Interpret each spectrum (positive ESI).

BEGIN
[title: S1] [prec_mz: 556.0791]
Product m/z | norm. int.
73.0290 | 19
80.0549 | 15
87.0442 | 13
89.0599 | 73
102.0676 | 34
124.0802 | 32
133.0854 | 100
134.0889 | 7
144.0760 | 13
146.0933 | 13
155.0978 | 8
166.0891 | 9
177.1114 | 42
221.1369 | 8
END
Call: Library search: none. Formula: undetermined. By mass alone: 89.0599 C4H9O2+, 87.0442 C4H7O2+, 73.0290 C3H5O2+. Often a marker: 89.0599 (polyethylene glycol unit); isomers are possible. Retention 5.1 min.

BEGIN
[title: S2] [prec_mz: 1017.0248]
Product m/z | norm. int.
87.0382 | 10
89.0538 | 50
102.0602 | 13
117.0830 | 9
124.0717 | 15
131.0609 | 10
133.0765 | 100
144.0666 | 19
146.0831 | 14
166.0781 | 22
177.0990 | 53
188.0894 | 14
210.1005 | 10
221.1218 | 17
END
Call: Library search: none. Formula: undetermined. By mass alone: 133.0765 C8H9N2+, 131.0609 C8H7N2+. Retention 5.6 min.

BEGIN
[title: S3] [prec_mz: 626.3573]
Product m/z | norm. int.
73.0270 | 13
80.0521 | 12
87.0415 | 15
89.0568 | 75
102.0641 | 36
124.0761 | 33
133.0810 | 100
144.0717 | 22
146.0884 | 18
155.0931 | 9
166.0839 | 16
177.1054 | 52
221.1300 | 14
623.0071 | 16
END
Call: Tentative composition C33H48N5O7+. This ion alone may not settle the call. Retention 5.3 min.

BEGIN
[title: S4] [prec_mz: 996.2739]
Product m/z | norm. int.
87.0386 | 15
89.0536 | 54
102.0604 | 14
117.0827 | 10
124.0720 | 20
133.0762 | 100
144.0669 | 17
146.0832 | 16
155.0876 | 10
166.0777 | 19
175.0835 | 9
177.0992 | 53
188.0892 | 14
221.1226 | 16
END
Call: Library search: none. Formula: undetermined. By mass alone: 133.0762 C8H9N2+. Retention 5.6 min.

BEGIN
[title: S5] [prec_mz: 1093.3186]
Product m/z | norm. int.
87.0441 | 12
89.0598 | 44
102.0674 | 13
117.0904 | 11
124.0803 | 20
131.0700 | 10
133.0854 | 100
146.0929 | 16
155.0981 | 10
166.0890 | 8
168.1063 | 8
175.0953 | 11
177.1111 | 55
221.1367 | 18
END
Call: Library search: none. Formula: undetermined. By mass alone: 146.0929 C5H12N3O2+, 131.0700 C6H11O3+, 89.0598 C4H9O2+, 87.0441 C4H7O2+. Often a marker: 89.0598 (polyethylene glycol unit); isomers are possible. Retention 5.4 min.

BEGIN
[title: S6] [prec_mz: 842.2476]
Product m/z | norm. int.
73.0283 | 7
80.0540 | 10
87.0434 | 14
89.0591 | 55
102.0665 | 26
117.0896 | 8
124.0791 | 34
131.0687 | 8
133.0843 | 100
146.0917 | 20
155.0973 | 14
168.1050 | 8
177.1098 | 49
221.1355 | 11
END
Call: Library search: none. Formula: undetermined. By mass alone: 102.0665 C3H8N3O+, 73.0283 C3H5O2+. Retention 5.5 min.

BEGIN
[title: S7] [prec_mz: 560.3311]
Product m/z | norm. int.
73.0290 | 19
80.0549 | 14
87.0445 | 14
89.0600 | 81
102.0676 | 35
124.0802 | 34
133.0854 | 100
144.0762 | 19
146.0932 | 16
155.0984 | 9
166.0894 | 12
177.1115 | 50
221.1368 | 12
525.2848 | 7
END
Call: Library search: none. Formula: undetermined. By mass alone: 89.0600 C4H9O2+, 87.0445 C4H7O2+. Often a marker: 89.0600 (polyethylene glycol unit); isomers are possible. Retention 5.2 min.

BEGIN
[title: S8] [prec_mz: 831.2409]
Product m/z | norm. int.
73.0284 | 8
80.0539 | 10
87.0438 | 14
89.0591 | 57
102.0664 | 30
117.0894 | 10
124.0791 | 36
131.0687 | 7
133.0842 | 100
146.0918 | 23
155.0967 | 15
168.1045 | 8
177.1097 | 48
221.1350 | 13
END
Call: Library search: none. Formula: undetermined. By mass alone: 102.0664 C3H8N3O+, 87.0438 C4H7O2+, 73.0284 C3H5O2+. Retention 5.5 min.

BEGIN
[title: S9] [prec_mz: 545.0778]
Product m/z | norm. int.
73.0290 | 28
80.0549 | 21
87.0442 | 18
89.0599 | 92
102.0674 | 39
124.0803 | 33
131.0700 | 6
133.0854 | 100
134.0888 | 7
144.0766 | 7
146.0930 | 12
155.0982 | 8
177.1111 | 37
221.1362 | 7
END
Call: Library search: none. Formula: undetermined. By mass alone: 146.0930 C5H12N3O2+, 144.0766 C5H10N3O2+, 131.0700 C6H11O3+, 89.0599 C4H9O2+, 87.0442 C4H7O2+, 73.0290 C3H5O2+. Often a marker: 89.0599 (polyethylene glycol unit); isomers are possible. Retention 5.1 min.

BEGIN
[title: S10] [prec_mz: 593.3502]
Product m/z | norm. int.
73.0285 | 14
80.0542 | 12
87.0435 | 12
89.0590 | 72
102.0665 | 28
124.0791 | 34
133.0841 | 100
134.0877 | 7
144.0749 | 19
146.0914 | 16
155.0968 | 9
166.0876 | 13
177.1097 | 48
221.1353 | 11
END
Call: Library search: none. Formula: undetermined. By mass alone: 102.0665 C3H8N3O+, 73.0285 C3H5O2+. Retention 5.2 min.

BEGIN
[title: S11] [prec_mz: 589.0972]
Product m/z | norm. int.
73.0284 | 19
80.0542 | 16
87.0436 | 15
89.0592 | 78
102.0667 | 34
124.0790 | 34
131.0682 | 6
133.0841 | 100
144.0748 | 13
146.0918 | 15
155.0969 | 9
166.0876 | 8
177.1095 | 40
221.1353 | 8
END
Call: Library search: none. Formula: undetermined. By mass alone: 102.0667 C3H8N3O+, 73.0284 C3H5O2+. Retention 5.2 min.

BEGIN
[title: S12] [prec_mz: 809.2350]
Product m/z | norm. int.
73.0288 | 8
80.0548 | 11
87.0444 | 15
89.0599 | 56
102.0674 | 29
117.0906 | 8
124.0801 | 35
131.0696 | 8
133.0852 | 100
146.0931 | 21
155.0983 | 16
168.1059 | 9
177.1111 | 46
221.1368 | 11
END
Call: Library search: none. Formula: undetermined. By mass alone: 146.0931 C5H12N3O2+, 117.0906 C6H13O2+, 89.0599 C4H9O2+, 87.0444 C4H7O2+, 73.0288 C3H5O2+. Often a marker: 89.0599 (polyethylene glycol unit); isomers are possible. Retention 5.4 min.

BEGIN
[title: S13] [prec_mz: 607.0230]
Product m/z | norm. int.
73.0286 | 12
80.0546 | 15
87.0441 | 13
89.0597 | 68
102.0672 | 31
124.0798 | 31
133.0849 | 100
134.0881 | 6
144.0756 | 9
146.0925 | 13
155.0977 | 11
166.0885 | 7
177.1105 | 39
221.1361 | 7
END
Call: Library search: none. Formula: undetermined. By mass alone: 146.0925 C5H12N3O2+, 89.0597 C4H9O2+, 87.0441 C4H7O2+, 73.0286 C3H5O2+. Often a marker: 89.0597 (polyethylene glycol unit); isomers are possible. Retention 5.0 min.

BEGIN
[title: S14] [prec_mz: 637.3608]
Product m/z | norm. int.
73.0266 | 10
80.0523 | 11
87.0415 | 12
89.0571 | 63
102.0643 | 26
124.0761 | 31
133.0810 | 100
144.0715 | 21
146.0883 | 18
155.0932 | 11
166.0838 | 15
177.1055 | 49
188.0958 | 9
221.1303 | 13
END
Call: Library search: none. Formula: undetermined. By mass alone: 155.0932 C6H11N4O+, 124.0761 C7H10NO+. Retention 5.2 min.

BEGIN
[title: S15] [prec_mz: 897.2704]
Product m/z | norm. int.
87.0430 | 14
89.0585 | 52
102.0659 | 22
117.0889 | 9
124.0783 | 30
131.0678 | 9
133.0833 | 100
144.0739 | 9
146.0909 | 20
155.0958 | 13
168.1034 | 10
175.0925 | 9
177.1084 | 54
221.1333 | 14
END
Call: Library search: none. Formula: undetermined. By mass alone: 102.0659 C3H8N3O+. Retention 5.5 min.

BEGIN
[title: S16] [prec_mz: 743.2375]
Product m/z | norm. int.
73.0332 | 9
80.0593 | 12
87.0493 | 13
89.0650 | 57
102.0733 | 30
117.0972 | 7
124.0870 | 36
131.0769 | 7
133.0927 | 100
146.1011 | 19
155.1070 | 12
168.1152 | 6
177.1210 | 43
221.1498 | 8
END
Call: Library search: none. Formula: undetermined. By mass alone: 155.1070 C9H15O2+, 124.0870 C6H10N3+. Retention 5.4 min.

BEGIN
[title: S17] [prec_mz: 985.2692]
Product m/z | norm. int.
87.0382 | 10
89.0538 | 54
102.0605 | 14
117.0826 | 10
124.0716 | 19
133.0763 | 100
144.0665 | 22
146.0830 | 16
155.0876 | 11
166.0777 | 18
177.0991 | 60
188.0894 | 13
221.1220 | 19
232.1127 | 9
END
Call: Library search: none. Formula: undetermined. By mass alone: 133.0763 C8H9N2+. Retention 5.6 min.

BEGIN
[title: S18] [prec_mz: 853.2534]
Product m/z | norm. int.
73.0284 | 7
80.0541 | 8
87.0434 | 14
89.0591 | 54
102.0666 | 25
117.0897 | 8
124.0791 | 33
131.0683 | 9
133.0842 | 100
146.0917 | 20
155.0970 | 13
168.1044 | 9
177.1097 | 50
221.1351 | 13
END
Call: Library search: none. Formula: undetermined. By mass alone: 102.0666 C3H8N3O+, 73.0284 C3H5O2+. Retention 5.5 min.

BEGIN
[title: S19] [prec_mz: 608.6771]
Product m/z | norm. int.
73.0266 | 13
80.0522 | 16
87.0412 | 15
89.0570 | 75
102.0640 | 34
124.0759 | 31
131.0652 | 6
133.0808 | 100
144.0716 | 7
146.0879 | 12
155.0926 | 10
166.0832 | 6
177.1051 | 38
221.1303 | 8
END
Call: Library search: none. Formula: undetermined. By mass alone: 155.0926 C6H11N4O+, 124.0759 C7H10NO+. Retention 5.0 min.

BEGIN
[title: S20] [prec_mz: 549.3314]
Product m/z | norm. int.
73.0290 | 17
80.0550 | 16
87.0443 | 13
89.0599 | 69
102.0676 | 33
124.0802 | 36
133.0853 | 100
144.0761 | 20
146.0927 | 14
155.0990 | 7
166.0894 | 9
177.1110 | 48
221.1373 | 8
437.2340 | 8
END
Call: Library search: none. Formula: undetermined. By mass alone: 146.0927 C5H12N3O2+, 89.0599 C4H9O2+, 87.0443 C4H7O2+. Often a marker: 89.0599 (polyethylene glycol unit); isomers are possible. Retention 5.1 min.

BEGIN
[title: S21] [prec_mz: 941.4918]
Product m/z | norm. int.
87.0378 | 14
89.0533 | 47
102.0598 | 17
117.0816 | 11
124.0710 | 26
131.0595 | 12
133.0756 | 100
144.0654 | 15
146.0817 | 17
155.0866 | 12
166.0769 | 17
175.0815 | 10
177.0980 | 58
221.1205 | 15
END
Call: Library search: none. Formula: undetermined. By mass alone: 146.0817 C6H12NO3+, 144.0654 C6H10NO3+. Retention 5.5 min.

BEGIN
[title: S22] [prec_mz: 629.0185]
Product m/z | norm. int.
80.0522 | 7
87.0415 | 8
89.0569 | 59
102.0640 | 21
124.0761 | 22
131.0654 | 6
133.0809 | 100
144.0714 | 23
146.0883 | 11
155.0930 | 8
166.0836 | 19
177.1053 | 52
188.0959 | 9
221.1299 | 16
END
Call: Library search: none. Formula: undetermined. By mass alone: 155.0930 C6H11N4O+, 124.0761 C7H10NO+. Retention 5.0 min.

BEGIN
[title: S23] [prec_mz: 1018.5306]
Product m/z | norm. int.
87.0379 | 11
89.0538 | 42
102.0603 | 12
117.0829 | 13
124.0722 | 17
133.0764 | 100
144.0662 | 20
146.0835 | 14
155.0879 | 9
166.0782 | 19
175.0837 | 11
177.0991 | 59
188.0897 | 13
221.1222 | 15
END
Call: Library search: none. Formula: undetermined. By mass alone: 144.0662 C6H10NO3+, 133.0764 C8H9N2+. Retention 5.6 min.

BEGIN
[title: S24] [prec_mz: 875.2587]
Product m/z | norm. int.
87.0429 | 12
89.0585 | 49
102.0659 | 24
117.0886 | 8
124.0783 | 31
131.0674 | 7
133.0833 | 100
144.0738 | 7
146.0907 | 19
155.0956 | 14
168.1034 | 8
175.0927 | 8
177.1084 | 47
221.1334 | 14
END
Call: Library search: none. Formula: undetermined. By mass alone: 102.0659 C3H8N3O+. Retention 5.5 min.

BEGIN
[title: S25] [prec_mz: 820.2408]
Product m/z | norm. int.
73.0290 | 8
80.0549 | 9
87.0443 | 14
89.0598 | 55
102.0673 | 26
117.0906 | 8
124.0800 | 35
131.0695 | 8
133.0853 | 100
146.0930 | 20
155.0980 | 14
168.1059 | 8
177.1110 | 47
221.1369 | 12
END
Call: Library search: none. Formula: undetermined. By mass alone: 146.0930 C5H12N3O2+, 89.0598 C4H9O2+, 87.0443 C4H7O2+, 73.0290 C3H5O2+. Often a marker: 89.0598 (polyethylene glycol unit); isomers are possible. Retention 5.4 min.

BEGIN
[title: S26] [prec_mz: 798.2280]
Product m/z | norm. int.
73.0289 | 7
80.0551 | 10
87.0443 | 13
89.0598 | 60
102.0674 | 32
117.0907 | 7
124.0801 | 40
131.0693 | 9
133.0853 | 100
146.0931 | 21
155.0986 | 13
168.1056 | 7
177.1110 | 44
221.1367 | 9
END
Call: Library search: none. Formula: undetermined. By mass alone: 146.0931 C5H12N3O2+, 117.0907 C6H13O2+, 89.0598 C4H9O2+, 87.0443 C4H7O2+, 73.0289 C3H5O2+. Often a marker: 89.0598 (polyethylene glycol unit); isomers are possible. Retention 5.4 min.

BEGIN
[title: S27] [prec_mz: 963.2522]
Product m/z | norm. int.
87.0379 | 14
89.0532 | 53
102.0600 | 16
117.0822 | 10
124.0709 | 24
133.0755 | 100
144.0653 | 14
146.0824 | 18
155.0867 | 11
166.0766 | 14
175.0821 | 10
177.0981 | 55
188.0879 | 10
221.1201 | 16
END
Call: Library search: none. Formula: undetermined. By mass alone: 144.0653 C6H10NO3+. Retention 5.5 min.

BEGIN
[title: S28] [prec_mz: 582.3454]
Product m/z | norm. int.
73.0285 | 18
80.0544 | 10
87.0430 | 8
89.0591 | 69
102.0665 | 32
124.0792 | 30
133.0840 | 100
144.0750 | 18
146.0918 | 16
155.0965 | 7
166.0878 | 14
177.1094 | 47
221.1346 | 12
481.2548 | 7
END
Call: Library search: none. Formula: undetermined. By mass alone: 102.0665 C3H8N3O+, 73.0285 C3H5O2+. Retention 5.2 min.

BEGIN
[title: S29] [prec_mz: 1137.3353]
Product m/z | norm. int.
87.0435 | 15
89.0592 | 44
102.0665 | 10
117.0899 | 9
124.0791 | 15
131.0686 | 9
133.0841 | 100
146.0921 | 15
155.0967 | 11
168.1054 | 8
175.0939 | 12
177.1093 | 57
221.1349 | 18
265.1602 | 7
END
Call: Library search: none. Formula: undetermined. By mass alone: 146.0921 C5H12N3O2+, 102.0665 C3H8N3O+. Retention 5.5 min.

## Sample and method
Sample origin: Homo sapiens
Mass spectrometer: maXis
Run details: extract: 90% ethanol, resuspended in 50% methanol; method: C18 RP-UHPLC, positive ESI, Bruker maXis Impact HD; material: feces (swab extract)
Title: feeding study
MassIVE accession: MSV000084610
